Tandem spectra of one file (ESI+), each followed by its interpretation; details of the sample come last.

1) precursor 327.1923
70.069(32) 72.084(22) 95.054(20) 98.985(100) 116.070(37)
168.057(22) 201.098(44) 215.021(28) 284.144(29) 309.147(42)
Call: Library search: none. No confident formula. By mass alone: 116.070 C5H10NO2+. Eluted at 12.1 min.

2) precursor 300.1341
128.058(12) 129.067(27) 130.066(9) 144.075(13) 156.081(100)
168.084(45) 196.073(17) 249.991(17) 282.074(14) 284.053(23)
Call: Ion C16H18N3O3+, likely [M+H]+ of C16H17N3O3; structure open. Eluted at 12.3 min.

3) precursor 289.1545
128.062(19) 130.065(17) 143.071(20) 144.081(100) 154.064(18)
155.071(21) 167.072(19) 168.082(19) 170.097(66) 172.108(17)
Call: Ion C16H21N2O3+, likely [M+H]+ of C16H20N2O3; structure open. (p = 0.87). Eluted at 12.6 min.
Peaks: 128.062 = C10H8+• | 130.065 = C9H8N+ | 143.071 = C7H11O3+ | 144.081 = C10H10N+ | 155.071 = C8H11O3+ | 167.072 = C12H9N+• | 170.097 = C12H12N+

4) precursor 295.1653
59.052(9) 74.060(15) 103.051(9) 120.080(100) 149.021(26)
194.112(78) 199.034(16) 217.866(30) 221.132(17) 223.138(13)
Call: Ion C15H23N2O4+, likely [M+H]+ of C15H22N2O4; structure open. Eluted at 12.2 min.

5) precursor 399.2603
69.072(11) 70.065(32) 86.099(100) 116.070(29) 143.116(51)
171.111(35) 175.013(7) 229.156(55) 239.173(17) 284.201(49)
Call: Ion formula C19H35N4O5+; adduct and structure open. Eluted at 12.3 min.

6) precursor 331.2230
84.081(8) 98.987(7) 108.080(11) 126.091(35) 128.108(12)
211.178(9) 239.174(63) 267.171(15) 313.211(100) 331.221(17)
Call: Best ion formula, uncertain: C16H31N2O5+. This ion alone may not settle the call. (p = 0.77). Eluted at 12.3 min.
Peaks: 84.081 = C5H10N+ | 108.080 = C7H10N+ | 126.091 = C7H12NO+ | 128.108 = C7H14NO+ | 239.174 = C13H23N2O2+ | 267.171 = C14H23N2O3+ | 313.211 = C16H29N2O4+ | 331.221 = precursor

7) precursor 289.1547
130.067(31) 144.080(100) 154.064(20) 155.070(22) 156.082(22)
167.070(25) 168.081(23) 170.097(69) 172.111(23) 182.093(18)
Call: Ion C16H21N2O3+, likely [M+H]+ of C16H20N2O3; structure open. (p = 0.88). Eluted at 12.6 min.
Peaks: 144.080 = C10H10N+ | 154.064 = C11H8N+ | 155.070 = C8H11O3+ | 156.082 = C11H10N+ | 167.070 = C9H11O3+ | 168.081 = C12H10N+ | 170.097 = C12H12N+ | 172.111 = C12H14N+

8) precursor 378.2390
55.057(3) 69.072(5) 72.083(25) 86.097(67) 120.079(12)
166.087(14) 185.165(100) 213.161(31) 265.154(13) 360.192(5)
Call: [M+H]+ of C20H31N3O4; a weak lead is Ile-Val-Phe, CCC(C)C(N)C(=O)NC(C(=O)NC(Cc1ccccc1)C(=O)O)C(C)C or something close to it. Likely class: Polypeptides. (p = 0.53). Eluted at 12.4 min.
Peaks: 86.097 = C5H12N+ | 166.087 = C9H12NO2+ | 185.165 = C10H21N2O+ | 213.161 = C11H21N2O2+ | 265.154 = C14H21N2O3+
Structure candidates for C20H31N3O4 [M+H]+, most likely first: Ile-Val-Phe, CCC(C)C(N)C(=O)NC(C(=O)NC(Cc1ccccc1)C(=O)O)C(C)C 0.44 | Leu-Val-Phe, CC(C)CC(N)C(=O)NC(C(=O)NC(Cc1ccccc1)C(=O)O)C(C)C 0.04 | Val-Ile-Phe, CCC(C)C(NC(=O)C(N)C(C)C)C(=O)NC(Cc1ccccc1)C(=O)O 0.03 | something else 0.49

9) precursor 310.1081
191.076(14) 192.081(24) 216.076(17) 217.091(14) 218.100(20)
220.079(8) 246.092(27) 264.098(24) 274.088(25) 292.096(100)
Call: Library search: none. No confident formula. Neutral losses: 2 H2O to 274.088, CH2O2 + H2O to 246.092. Eluted at 12.5 min.

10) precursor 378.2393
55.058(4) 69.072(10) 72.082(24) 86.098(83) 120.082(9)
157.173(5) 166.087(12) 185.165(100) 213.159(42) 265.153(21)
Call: [M+H]+ of C20H31N3O4; a weak lead is Ile-Val-Phe, CCC(C)C(N)C(=O)NC(C(=O)NC(Cc1ccccc1)C(=O)O)C(C)C or something close to it. (p = 0.53). Eluted at 12.5 min.
Peaks: 86.098 = C5H12N+ | 120.082 = C8H10N+ | 166.087 = C9H12NO2+ | 185.165 = C10H21N2O+ | 213.159 = C11H21N2O2+
Structure candidates for C20H31N3O4 [M+H]+, most likely first: Ile-Val-Phe, CCC(C)C(N)C(=O)NC(C(=O)NC(Cc1ccccc1)C(=O)O)C(C)C 0.44 | Leu-Val-Phe, CC(C)CC(N)C(=O)NC(C(=O)NC(Cc1ccccc1)C(=O)O)C(C)C 0.04 | Val-Ile-Phe, CCC(C)C(NC(=O)C(N)C(C)C)C(=O)NC(Cc1ccccc1)C(=O)O 0.03 | something else 0.49

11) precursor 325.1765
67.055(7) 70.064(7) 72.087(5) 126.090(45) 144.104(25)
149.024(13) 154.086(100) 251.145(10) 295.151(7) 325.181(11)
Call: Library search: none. No confident formula. By mass alone: 70.064 C4H8N+, 67.055 C5H7+. Eluted at 12.1 min.

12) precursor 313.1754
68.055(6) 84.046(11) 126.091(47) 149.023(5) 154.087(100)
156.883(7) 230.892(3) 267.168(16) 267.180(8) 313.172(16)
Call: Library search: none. Tentative formulas, best first: C15H25N2O5+ 0.46. Eluted at 12.7 min.

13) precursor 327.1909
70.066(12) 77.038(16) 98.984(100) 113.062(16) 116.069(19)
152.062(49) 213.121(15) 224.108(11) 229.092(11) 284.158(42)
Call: Best ion formula, uncertain: C16H27N2O5+. The call may need more than this one scan. Eluted at 12.1 min.

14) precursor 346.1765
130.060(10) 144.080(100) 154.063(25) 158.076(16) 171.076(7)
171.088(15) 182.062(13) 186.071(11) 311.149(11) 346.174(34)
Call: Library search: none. No confident formula. By mass alone: 171.076 C7H11N2O3+. Eluted at 12.5 min.

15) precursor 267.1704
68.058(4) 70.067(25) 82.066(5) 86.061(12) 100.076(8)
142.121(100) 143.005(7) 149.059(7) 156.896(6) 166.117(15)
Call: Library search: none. No confident formula. By mass alone: 86.061 C4H8NO+, 82.066 C5H8N+. Eluted at 12.6 min.

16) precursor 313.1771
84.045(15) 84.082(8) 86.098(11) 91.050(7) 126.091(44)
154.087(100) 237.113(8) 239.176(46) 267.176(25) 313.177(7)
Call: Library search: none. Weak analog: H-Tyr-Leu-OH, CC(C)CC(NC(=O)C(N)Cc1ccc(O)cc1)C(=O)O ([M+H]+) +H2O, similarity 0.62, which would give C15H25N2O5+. No confident formula. Neutral losses: C2H2O3 to 239.176. By mass alone: 154.087 C8H12NO2+, 84.082 C5H10N+, 84.045 C4H6NO+. Commonly read as 84.045 (glutamate or glutamine fragment), though other structures fit. Eluted at 12.2 min.

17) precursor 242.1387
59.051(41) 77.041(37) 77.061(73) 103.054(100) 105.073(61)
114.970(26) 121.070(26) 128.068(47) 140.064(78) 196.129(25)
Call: Ion formula C12H20NO4+; adduct and structure open. Much of the strong signal is not assigned to this ion. Eluted at 12.4 min.

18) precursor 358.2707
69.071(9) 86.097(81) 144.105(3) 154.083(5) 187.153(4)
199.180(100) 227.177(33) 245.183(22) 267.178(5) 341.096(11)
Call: Ion C18H36N3O4+, likely [M+H]+ of C18H35N3O4; structure open. (p = 0.96). Eluted at 12.5 min.
Peaks: 86.097 = C5H12N+ | 154.083 = C3H12N3O4+ | 199.180 = C11H23N2O+ | 227.177 = C12H23N2O2+
Structure candidates for C18H35N3O4 [M+H]+, most likely first: Leu-leu-leu, CC(C)CC(N)C(=O)NC(CC(C)C)C(=O)NC(CC(C)C)C(=O)O 0.15 | Ile-Ile-Ile, CCC(C)C(N)C(=O)NC(C(=O)NC(C(=O)O)C(C)CC)C(C)CC 0.04 | something else 0.81

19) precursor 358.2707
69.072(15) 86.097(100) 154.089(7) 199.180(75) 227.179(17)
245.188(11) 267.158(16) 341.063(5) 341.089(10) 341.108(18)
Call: Ion C18H36N3O4+, likely [M+H]+ of C18H35N3O4; structure open. (p = 0.94). Eluted at 12.5 min.
Peaks: 86.097 = C5H12N+ | 199.180 = C11H23N2O+ | 227.179 = C17H23+ | 245.188 = C12H25N2O3+
Structure candidates for C18H35N3O4 [M+H]+, most likely first: Leu-leu-leu, CC(C)CC(N)C(=O)NC(CC(C)C)C(=O)NC(CC(C)C)C(=O)O 0.15 | Ile-Ile-Ile, CCC(C)C(N)C(=O)NC(C(=O)NC(C(=O)O)C(C)CC)C(C)CC 0.04 | something else 0.81

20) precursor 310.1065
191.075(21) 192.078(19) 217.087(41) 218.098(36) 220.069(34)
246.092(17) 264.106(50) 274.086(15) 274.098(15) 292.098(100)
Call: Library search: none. No confident formula. Neutral losses: H2O to 292.098, 2 H2O to 274.086, CH2O2 + H2O to 246.092. Eluted at 12.4 min.

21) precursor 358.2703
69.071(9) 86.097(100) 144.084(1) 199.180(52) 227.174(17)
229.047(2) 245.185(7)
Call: Ion C18H36N3O4+, likely [M+H]+ of C18H35N3O4; structure open. (p = 0.98). Eluted at 12.4 min.
Peaks: 86.097 = C5H12N+ | 199.180 = C11H23N2O+ | 227.174 = C12H23N2O2+ | 245.185 = C12H25N2O3+
Structure candidates for C18H35N3O4 [M+H]+, most likely first: Leu-leu-leu, CC(C)CC(N)C(=O)NC(CC(C)C)C(=O)NC(CC(C)C)C(=O)O 0.15 | Ile-Ile-Ile, CCC(C)C(N)C(=O)NC(C(=O)NC(C(=O)O)C(C)CC)C(C)CC 0.04 | something else 0.81

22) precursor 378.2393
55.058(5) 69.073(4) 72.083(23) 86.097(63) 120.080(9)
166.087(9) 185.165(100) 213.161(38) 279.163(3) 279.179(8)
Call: [M+H]+ of C20H31N3O4; a weak lead is Ile-Val-Phe, CCC(C)C(N)C(=O)NC(C(=O)NC(Cc1ccccc1)C(=O)O)C(C)C or something close to it. (p = 0.53). Eluted at 12.4 min.
Peaks: 86.097 = C5H12N+ | 166.087 = C9H12NO2+ | 185.165 = C10H21N2O+ | 213.161 = C11H21N2O2+
Structure candidates for C20H31N3O4 [M+H]+, most likely first: Ile-Val-Phe, CCC(C)C(N)C(=O)NC(C(=O)NC(Cc1ccccc1)C(=O)O)C(C)C 0.44 | Leu-Val-Phe, CC(C)CC(N)C(=O)NC(C(=O)NC(Cc1ccccc1)C(=O)O)C(C)C 0.04 | Val-Ile-Phe, CCC(C)C(NC(=O)C(N)C(C)C)C(=O)NC(Cc1ccccc1)C(=O)O 0.03 | something else 0.49

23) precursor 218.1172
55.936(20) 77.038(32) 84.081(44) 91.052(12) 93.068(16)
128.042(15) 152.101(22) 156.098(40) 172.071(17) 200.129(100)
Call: Ion C13H16NO2+, likely [M+H]+ of C13H15NO2; structure open. Much of the strong signal is not assigned to this ion. Eluted at 12.4 min.

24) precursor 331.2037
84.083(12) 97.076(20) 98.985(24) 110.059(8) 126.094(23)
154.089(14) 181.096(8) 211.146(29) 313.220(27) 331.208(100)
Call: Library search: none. No confident formula. Eluted at 12.3 min.

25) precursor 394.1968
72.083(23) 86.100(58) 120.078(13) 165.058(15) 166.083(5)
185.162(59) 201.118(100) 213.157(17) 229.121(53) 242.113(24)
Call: Ion formula C19H28N3O6+; adduct and structure open. This scan alone may not settle the call. Much of the strong signal is not assigned to this ion. Eluted at 12.5 min.

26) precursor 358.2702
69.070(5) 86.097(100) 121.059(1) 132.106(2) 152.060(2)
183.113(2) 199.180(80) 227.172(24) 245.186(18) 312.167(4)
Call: Ion C18H36N3O4+, likely [M+H]+ of C18H35N3O4; structure open. (p = 0.98). Eluted at 12.4 min.
Peaks: 69.070 = C5H9+ | 86.097 = C5H12N+ | 199.180 = C11H23N2O+ | 245.186 = C12H25N2O3+
Structure candidates for C18H35N3O4 [M+H]+, most likely first: Leu-leu-leu, CC(C)CC(N)C(=O)NC(CC(C)C)C(=O)NC(CC(C)C)C(=O)O 0.15 | Ile-Ile-Ile, CCC(C)C(N)C(=O)NC(C(=O)NC(C(=O)O)C(C)CC)C(C)CC 0.04 | something else 0.81

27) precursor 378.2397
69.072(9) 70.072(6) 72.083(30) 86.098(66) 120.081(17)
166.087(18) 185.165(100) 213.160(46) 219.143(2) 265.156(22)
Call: [M+H]+ of C20H31N3O4; a weak lead is Ile-Val-Phe, CCC(C)C(N)C(=O)NC(C(=O)NC(Cc1ccccc1)C(=O)O)C(C)C or something close to it. (p = 0.53). Eluted at 12.5 min.
Peaks: 120.081 = C8H10N+ | 166.087 = C9H12NO2+ | 185.165 = C10H21N2O+ | 213.160 = C11H21N2O2+ | 265.156 = C14H21N2O3+
Structure candidates for C20H31N3O4 [M+H]+, most likely first: Ile-Val-Phe, CCC(C)C(N)C(=O)NC(C(=O)NC(Cc1ccccc1)C(=O)O)C(C)C 0.44 | Leu-Val-Phe, CC(C)CC(N)C(=O)NC(C(=O)NC(Cc1ccccc1)C(=O)O)C(C)C 0.04 | Val-Ile-Phe, CCC(C)C(NC(=O)C(N)C(C)C)C(=O)NC(Cc1ccccc1)C(=O)O 0.03 | something else 0.49

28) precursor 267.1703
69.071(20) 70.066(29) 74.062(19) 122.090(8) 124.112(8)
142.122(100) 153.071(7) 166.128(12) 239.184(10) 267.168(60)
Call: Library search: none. Tentative formulas, best first: C14H23N2O3+ 0.40. By mass alone: 70.066 C4H8N+, 69.071 C5H9+. Commonly read as 70.066 (proline immonium), though other structures fit. Eluted at 12.4 min.

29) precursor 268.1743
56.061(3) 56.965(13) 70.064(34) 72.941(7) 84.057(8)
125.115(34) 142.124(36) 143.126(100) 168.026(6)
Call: Best ion formula, uncertain: C14H23N2O3+. The selected precursor is its M+1 isotope peak. Eluted at 12.1 min.

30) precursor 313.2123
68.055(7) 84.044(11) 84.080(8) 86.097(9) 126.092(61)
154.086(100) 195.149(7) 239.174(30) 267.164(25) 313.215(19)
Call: Ion C16H29N2O4+, likely [M+H]+ of C16H28N2O4; structure open. (p = 0.82). Eluted at 12.3 min.
Peaks: 84.044 = C4H6NO+ | 84.080 = C5H10N+ | 86.097 = C5H12N+ | 126.092 = C7H12NO+ | 154.086 = C8H12NO2+ | 195.149 = C11H19N2O+ | 239.174 = C13H23N2O2+ | 313.215 = precursor

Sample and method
Source given for the study: vinegar
Mass spectrometer: Agilent 5977B,  TripleTOF5600
Material: commercial vinegar
Dataset: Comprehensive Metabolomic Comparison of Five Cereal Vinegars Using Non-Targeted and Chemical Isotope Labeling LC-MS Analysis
